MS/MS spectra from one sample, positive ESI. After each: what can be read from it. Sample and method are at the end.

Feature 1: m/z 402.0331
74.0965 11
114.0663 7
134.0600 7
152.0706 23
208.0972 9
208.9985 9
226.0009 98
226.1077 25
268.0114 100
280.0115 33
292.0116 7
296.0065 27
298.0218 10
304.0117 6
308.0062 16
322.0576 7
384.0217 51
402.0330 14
Precursor loses H2O to 384.0217, C6H8O6 to 226.0009. Low-mass fragments fit 152.0706 C8H10NO2+, 134.0600 C8H8NO+, 114.0663 C4H8N3O+, 74.0965 C4H12N+. No formula scored well. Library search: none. Collision energy 20.

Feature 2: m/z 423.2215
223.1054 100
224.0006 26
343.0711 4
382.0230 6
Composition C18H32N4NaO6+; not identified further. This scan alone may not settle the call. Confidence 0.94. Collision energy 20.
Assigned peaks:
223.1054 = C9H16N2NaO3+

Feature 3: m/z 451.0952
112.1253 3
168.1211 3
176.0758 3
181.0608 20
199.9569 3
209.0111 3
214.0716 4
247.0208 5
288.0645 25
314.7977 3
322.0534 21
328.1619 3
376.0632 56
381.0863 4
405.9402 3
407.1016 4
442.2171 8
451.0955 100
Precursor loses C2H5NO2 to 376.0632, C5H7NO3 to 322.0534. No formula scored well. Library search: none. Collision energy 20.

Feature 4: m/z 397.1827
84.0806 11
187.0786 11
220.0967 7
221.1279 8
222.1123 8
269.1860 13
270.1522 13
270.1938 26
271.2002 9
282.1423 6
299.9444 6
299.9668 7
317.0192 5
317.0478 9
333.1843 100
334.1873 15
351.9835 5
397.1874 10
Ion formula probably C16H33N2O5S2+. Confidence 0.75. Collision energy 25.
Assigned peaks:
397.1874 = precursor
333.1843 = C15H29N2O4S+ loss of CH4OS
270.1522 = C14H24NO2S+
269.1860 = C14H25N2O3+
187.0786 = C9H15O2S+
84.0806 = C5H10N+

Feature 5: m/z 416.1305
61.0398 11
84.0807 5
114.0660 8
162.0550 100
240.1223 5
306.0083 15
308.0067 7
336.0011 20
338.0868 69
Low-mass fragments fit 114.0660 C4H8N3O+, 84.0807 C5H10N+. Ranked ion formulas (unconfirmed): C16H22N3O10+, score 0.44. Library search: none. Collision energy 25.

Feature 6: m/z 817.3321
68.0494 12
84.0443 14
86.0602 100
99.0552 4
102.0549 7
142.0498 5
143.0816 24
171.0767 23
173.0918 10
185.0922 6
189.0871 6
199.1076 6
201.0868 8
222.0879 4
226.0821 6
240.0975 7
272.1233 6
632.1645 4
Low-mass fragments fit 171.0767 C7H11N2O3+, 143.0816 C6H11N2O2+, 102.0549 C4H8NO2+, 86.0602 C4H8NO+, 84.0443 C4H6NO+, 68.0494 C4H6N+. No formula scored well. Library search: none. Collision energy 60.

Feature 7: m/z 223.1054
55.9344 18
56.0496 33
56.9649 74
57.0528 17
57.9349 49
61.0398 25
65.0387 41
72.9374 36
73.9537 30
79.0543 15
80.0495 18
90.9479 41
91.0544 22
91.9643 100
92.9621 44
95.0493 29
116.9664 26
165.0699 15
Ion formula probably C9H16N2NaO3+. May be an in-source fragment. Much of the strong signal is not assigned to this ion. Collision energy 80.

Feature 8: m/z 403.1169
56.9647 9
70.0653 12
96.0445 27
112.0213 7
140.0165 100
Low-mass fragments fit 96.0445 C5H6NO+, 70.0653 C4H8N+. Ranked ion formulas (unconfirmed): C16H23N2O8S+, score 0.16. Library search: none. Collision energy 80.

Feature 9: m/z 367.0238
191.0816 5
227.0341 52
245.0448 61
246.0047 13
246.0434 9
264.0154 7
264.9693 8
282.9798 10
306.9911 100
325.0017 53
Likely iron adduct ion: FeC16H16O5Na+. Confidence 0.58. Collision energy 20.

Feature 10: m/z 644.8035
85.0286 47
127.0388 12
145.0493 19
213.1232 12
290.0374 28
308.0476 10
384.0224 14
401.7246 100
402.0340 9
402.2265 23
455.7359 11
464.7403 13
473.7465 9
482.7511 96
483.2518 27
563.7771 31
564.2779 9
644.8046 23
Precursor loses C6H10O5 to 482.7511, C6H12O6 to 464.7403. Low-mass fragments fit 127.0388 C6H7O3+, 85.0286 C4H5O2+. No formula scored well. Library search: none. Collision energy 20.

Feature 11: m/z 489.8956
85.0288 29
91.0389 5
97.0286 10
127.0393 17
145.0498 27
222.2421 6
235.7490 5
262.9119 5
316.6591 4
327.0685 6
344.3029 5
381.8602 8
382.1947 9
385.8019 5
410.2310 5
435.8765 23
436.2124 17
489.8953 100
Low-mass fragments fit 145.0498 C6H9O4+, 127.0393 C6H7O3+, 97.0286 C5H5O2+, 91.0389 C3H7O3+, 85.0288 C4H5O2+. No formula scored well. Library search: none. Collision energy 10.

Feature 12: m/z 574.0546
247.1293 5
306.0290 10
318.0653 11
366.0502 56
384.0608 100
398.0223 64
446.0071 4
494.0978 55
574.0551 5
Precursor loses SO3 to 494.0978, C6H8O6 to 398.0223. No formula scored well. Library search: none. Collision energy 20.

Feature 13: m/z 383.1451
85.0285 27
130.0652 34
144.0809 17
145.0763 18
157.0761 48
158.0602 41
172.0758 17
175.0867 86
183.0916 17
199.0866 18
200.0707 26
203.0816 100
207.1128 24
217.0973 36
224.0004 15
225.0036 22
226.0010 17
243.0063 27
C17H23N2O8+; most likely C17H22N2O8 as [M+H]+. No structure assigned. Confidence 0.88. Collision energy 40.
Assigned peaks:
225.0036 = C9H5O7+
217.0973 = C12H13N2O2+
207.1128 = C11H15N2O2+
203.0816 = C11H11N2O2+
200.0707 = C12H10NO2+
199.0866 = C12H11N2O+
183.0916 = C12H11N2+
175.0867 = C10H11N2O+
172.0758 = C11H10NO+
158.0602 = C10H8NO+
157.0761 = C10H9N2+
145.0763 = C9H9N2+
144.0809 = C10H10N+
130.0652 = C9H8N+
85.0285 = C4H5O2+

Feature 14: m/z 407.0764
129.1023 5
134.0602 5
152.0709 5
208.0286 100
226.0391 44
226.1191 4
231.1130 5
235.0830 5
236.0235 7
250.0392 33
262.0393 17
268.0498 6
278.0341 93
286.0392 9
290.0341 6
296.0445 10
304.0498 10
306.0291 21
Precursor loses C5H7NO3 to 278.0341. Low-mass fragments fit 129.1023 C6H13N2O+. No formula scored well. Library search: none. Collision energy 30.

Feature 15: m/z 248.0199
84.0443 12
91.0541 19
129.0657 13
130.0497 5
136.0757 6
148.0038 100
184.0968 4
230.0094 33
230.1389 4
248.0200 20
Precursor loses H2O to 230.0094. Ranked ion formulas (unconfirmed): C6H11NNaO6S+, score 0.42. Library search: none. Collision energy 25.

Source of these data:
Source given for the study: Homo sapiens
Title: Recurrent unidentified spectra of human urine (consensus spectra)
